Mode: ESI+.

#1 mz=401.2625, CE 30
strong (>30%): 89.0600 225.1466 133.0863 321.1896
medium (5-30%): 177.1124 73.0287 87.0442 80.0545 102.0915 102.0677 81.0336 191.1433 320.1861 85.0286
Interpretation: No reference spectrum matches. No confident formula. By mass alone: 133.0863 C6H13O3+, 102.0915 C5H12NO+, 89.0600 C4H9O2+, 87.0442 C4H7O2+, 85.0286 C4H5O2+, 81.0336 C5H5O+, 73.0287 C3H5O2+. Often a marker: 133.0863 (polyethylene glycol unit), 89.0600 (polyethylene glycol unit); isomers are possible.

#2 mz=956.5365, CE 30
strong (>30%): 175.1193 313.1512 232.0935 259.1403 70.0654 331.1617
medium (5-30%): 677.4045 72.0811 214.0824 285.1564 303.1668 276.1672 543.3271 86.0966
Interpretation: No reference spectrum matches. No confident formula. By mass alone: 86.0966 C5H12N+, 72.0811 C4H10N+, 70.0654 C4H8N+. Often a marker: 86.0966 (leucine or isoleucine immonium), 70.0654 (proline immonium); isomers are possible.

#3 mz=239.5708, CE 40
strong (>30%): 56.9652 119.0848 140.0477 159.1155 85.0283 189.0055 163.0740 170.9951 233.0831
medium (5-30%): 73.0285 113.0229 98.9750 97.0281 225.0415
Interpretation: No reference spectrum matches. No confident formula.

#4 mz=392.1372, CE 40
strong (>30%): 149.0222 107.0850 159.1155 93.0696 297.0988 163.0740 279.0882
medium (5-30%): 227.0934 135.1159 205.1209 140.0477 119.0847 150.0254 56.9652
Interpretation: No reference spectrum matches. No confident formula. By mass alone: 93.0696 C7H9+.

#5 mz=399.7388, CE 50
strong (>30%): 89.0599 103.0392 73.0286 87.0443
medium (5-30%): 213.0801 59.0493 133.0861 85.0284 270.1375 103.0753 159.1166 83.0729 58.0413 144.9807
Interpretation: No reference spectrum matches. No confident formula. By mass alone: 133.0861 C6H13O3+, 103.0753 C5H11O2+, 103.0392 C4H7O3+, 89.0599 C4H9O2+, 87.0443 C4H7O2+, 85.0284 C4H5O2+, 73.0286 C3H5O2+, 59.0493 C3H7O+. Often a marker: 133.0861 (polyethylene glycol unit), 89.0599 (polyethylene glycol unit); isomers are possible.

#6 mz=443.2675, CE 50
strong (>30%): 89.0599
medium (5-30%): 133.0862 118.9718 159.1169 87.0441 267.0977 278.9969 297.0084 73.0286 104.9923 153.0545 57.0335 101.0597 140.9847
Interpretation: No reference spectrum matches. No confident formula. By mass alone: 159.1169 C12H15+, 153.0545 C8H9O3+, 133.0862 C6H13O3+, 101.0597 C5H9O2+, 89.0599 C4H9O2+, 87.0441 C4H7O2+, 73.0286 C3H5O2+, 57.0335 C3H5O+. Often a marker: 133.0862 (polyethylene glycol unit), 89.0599 (polyethylene glycol unit); isomers are possible.

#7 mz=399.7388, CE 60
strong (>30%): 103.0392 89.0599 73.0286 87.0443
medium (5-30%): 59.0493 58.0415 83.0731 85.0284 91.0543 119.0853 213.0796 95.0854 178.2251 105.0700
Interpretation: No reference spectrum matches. No confident formula. By mass alone: 119.0853 C9H11+, 105.0700 C8H9+, 103.0392 C4H7O3+, 95.0854 C7H11+, 91.0543 C7H7+, 89.0599 C4H9O2+, 87.0443 C4H7O2+, 85.0284 C4H5O2+, 73.0286 C3H5O2+, 59.0493 C3H7O+. Often a marker: 89.0599 (polyethylene glycol unit); isomers are possible.

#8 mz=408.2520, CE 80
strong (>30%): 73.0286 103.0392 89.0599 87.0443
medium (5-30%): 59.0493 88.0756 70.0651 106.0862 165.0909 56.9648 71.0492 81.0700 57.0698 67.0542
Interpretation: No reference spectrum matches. No confident formula. By mass alone: 106.0862 C4H12NO2+, 103.0392 C4H7O3+, 89.0599 C4H9O2+, 88.0756 C4H10NO+, 87.0443 C4H7O2+, 81.0700 C6H9+, 73.0286 C3H5O2+, 71.0492 C4H7O+, 70.0651 C4H8N+, 67.0542 C5H7+, 59.0493 C3H7O+, 57.0698 C4H9+. Often a marker: 89.0599 (polyethylene glycol unit); isomers are possible.

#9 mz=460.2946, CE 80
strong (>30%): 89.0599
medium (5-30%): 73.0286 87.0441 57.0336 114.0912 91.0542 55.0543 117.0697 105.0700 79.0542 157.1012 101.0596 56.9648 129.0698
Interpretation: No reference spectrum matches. No confident formula. By mass alone: 157.1012 C12H13+, 129.0698 C10H9+, 117.0697 C9H9+, 114.0912 C6H12NO+, 105.0700 C8H9+, 101.0596 C5H9O2+, 91.0542 C7H7+, 89.0599 C4H9O2+, 87.0441 C4H7O2+, 79.0542 C6H7+, 73.0286 C3H5O2+, 57.0336 C3H5O+, 55.0543 C4H7+. Often a marker: 89.0599 (polyethylene glycol unit); isomers are possible.

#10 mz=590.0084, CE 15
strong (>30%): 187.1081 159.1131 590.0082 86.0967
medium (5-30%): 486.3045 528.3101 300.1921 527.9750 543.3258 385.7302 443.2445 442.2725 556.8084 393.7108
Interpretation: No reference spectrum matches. No confident formula. By mass alone: 159.1131 C7H15N2O2+, 86.0967 C5H12N+. Often a marker: 86.0967 (leucine or isoleucine immonium); isomers are possible.

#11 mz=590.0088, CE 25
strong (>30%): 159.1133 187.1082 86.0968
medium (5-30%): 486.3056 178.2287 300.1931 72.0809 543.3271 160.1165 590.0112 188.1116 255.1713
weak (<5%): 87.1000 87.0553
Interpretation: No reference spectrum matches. No confident formula. By mass alone: 159.1133 C7H15N2O2+, 86.0968 C5H12N+, 72.0809 C4H10N+. Often a marker: 86.0968 (leucine or isoleucine immonium); isomers are possible.

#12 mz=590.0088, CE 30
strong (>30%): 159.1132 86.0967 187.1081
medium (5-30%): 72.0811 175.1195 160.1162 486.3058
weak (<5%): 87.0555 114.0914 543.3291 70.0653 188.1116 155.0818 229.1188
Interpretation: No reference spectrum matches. No confident formula. By mass alone: 159.1132 C7H15N2O2+, 86.0967 C5H12N+, 72.0811 C4H10N+. Often a marker: 86.0967 (leucine or isoleucine immonium); isomers are possible.

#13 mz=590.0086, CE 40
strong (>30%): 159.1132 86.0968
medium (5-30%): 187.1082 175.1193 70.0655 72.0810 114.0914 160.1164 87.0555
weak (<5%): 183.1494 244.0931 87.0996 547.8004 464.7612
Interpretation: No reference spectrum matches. No confident formula. By mass alone: 159.1132 C7H15N2O2+, 114.0914 C6H12NO+, 87.0555 C3H7N2O+, 86.0968 C5H12N+, 72.0810 C4H10N+, 70.0655 C4H8N+. Often a marker: 86.0968 (leucine or isoleucine immonium), 70.0655 (proline immonium); isomers are possible.

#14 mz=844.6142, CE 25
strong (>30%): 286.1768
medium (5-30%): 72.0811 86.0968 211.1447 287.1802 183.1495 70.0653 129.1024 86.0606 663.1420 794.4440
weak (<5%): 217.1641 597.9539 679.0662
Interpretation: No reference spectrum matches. No confident formula. By mass alone: 129.1024 C6H13N2O+, 86.0968 C5H12N+, 86.0606 C4H8NO+, 72.0811 C4H10N+, 70.0653 C4H8N+. Often a marker: 86.0968 (leucine or isoleucine immonium); isomers are possible.

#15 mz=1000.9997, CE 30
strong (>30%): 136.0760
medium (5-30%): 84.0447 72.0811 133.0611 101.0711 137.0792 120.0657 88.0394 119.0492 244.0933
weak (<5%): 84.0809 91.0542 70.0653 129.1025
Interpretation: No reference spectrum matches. No confident formula. By mass alone: 136.0760 C8H10NO+, 120.0657 C4H10NO3+, 101.0711 C4H9N2O+, 88.0394 C3H6NO2+, 84.0447 C4H6NO+, 72.0811 C4H10N+. Often a marker: 136.0760 (tyrosine immonium), 84.0447 (glutamate or glutamine fragment); isomers are possible.

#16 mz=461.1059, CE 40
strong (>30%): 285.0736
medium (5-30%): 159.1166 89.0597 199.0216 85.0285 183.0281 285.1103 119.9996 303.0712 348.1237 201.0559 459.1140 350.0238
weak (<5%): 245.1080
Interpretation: Tentative composition C20H22NaO11+. Estimated probability 0.70.
Peaks:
303.0712 = C12H15O9+ (loss of C8H7NaO2)
285.1103 = C15H18NaO4+ (loss of C5H4O7)
285.0736 = C14H14NaO5+ (loss of C6H8O6)
201.0559 = C12H9O3+
199.0216 = C6H8NaO6+
183.0281 = C8H7O5+
159.1166 = C12H15+
89.0597 = C4H9O2+
85.0285 = C4H5O2+

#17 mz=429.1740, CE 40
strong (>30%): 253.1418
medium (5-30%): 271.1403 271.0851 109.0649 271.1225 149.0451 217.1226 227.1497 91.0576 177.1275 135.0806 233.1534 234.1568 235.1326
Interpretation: Composition C18H30NaO10+; not identified further. This scan alone may not settle the call. Estimated probability 0.96.
Peaks:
253.1418 = C12H22NaO4+ (loss of C6H8O6)
235.1326 = C14H19O3+ (loss of C4H11NaO7)
233.1534 = C15H21O2+ (loss of C3H9NaO8)
217.1226 = C14H17O2+
177.1275 = C12H17O+
149.0451 = C5H9O5+
135.0806 = C9H11O+
109.0649 = C7H9O+

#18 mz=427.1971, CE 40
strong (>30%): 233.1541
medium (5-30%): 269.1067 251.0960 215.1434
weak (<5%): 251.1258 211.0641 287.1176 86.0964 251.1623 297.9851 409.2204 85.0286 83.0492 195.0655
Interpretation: Tentative composition C21H31O9+. This scan alone may not settle the call. Estimated probability 0.79.
Peaks:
233.1541 = C15H21O2+ (loss of C6H10O7)
215.1434 = C15H19O+

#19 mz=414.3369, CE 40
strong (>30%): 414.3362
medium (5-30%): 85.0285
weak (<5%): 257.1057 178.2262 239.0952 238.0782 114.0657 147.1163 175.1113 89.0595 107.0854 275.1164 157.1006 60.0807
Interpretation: Tentative composition C27H44NO2+. Estimated probability 0.85.
Peaks:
414.3362 = C27H44NO2+ precursor
175.1113 = C12H15O+
157.1006 = C12H13+
147.1163 = C11H15+
107.0854 = C8H11+
85.0285 = C4H5O2+
60.0807 = C3H10N+
Structure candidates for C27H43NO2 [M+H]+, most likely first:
0.24 Solasodine, CC1CCC2(NC1)OC1CC3C4CC=C5CC(O)CCC5(C)C4CCC3(C)C1C2C
0.76 other

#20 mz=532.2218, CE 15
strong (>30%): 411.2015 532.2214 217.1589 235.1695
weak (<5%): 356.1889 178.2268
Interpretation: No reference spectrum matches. Candidate ion formulas, none certain: C24H38NO10S+ (97% of fragment height).

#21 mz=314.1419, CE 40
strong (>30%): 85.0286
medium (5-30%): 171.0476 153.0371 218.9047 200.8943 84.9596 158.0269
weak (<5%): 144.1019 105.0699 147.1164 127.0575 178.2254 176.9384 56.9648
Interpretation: Tentative composition C15H24NO4S+. Estimated probability 0.80.
Peaks:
171.0476 = C8H11O2S+ (loss of C7H13NO2)
158.0269 = C6H8NO2S+ (loss of C9H16O2)
153.0371 = C8H9OS+ (loss of C7H15NO3)
147.1164 = C11H15+ (loss of C4H9NO4S)
144.1019 = C7H14NO2+ (loss of C8H10O2S)
127.0575 = C7H11S+ (loss of C8H13NO4)
105.0699 = C8H9+
85.0286 = C4H5O2+

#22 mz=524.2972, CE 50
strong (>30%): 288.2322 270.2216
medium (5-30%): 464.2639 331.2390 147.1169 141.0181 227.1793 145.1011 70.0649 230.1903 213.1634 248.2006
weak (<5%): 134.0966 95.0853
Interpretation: Likely formula C26H41N3O8 ([M+H]+, ion C26H42N3O8+). Class: Steroids and steroid derivatives. Estimated probability 0.82.
Peaks:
464.2639 = C25H38NO7+ (loss of CH4N2O)
331.2390 = C20H31N2O2+ (loss of C6H11NO6)
288.2322 = C19H30NO+
270.2216 = C19H28N+
248.2006 = C16H26NO+
230.1903 = C16H24N+
227.1793 = C17H23+
213.1634 = C16H21+
147.1169 = C11H15+
145.1011 = C11H13+
141.0181 = C6H5O4+
134.0966 = C9H12N+
95.0853 = C7H11+
70.0649 = C4H8N+

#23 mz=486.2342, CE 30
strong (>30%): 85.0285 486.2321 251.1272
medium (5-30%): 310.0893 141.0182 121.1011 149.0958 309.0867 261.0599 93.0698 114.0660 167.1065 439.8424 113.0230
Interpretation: Tentative composition C23H36NO10+. Estimated probability 0.79.
Peaks:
486.2321 = C23H36NO10+ precursor
251.1272 = C14H19O4+
167.1065 = C10H15O2+
149.0958 = C10H13O+
141.0182 = C6H5O4+
121.1011 = C9H13+
113.0230 = C5H5O3+
93.0698 = C7H9+
85.0285 = C4H5O2+

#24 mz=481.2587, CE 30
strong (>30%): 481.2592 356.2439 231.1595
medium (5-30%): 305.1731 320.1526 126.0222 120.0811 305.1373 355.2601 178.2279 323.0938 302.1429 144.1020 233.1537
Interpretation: Likely formula C21H40N2O8S ([M+H]+, ion C21H41N2O8S+). Class: Fatty Acyls. This scan alone may not settle the call. Estimated probability 0.88.
Peaks:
481.2592 = C21H41N2O8S+ precursor
356.2439 = C19H34NO5+ (loss of C2H7NO3S)
355.2601 = C19H35N2O4+ (loss of C2H6O4S)
320.1526 = C14H26NO5S+ (loss of C7H15NO3)
302.1429 = C14H24NO4S+ (loss of C7H17NO4)
233.1537 = C15H21O2+
231.1595 = C12H23O4+
144.1020 = C7H14NO2+
126.0222 = C2H8NO3S+
120.0811 = C8H10N+
Structure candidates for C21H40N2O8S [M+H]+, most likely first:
0.18 C[N+](C)(C)CC(CC(=O)[O-])OC(=O)CCCCCCCCCCC(=O)NCCS(=O)(=O)O (in silico)
0.82 other

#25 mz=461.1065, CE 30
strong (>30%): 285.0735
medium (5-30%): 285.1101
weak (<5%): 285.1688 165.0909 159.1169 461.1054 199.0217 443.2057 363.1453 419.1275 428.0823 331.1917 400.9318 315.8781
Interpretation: Tentative composition C20H22NaO11+. Estimated probability 0.66.
Peaks:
461.1054 = C20H22NaO11+ precursor
285.1101 = C15H18NaO4+ (loss of C5H4O7)
285.0735 = C14H14NaO5+ (loss of C6H8O6)
165.0909 = C10H13O2+

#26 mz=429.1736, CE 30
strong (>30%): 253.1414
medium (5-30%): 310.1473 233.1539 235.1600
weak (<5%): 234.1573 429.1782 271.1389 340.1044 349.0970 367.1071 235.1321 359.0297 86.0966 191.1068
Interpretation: Composition C18H30NaO10+; not identified further. This scan alone may not settle the call. Estimated probability 0.96.
Peaks:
429.1782 = C18H30NaO10+ precursor
253.1414 = C12H22NaO4+ (loss of C6H8O6)
233.1539 = C15H21O2+ (loss of C3H9NaO8)

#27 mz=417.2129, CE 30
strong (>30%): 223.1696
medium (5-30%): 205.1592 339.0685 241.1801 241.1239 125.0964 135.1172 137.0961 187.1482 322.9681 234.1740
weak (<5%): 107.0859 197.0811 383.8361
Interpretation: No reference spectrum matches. Candidate ion formulas, none certain: C20H33O9+ (55% of fragment height). By mass alone: 137.0961 C9H13O+, 135.1172 C10H15+, 125.0964 C8H13O+.

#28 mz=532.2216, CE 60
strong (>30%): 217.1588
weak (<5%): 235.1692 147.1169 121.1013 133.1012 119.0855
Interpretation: Tentative composition C24H38NO10S+. Estimated probability 0.67.
Peaks:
217.1588 = C15H21O+

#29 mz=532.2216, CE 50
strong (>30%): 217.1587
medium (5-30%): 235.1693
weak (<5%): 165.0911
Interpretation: Tentative composition C24H38NO10S+. Estimated probability 0.67.
Peaks:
235.1693 = C15H23O2+
217.1587 = C15H21O+

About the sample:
Species named by the depositors: Homo sapiens
Data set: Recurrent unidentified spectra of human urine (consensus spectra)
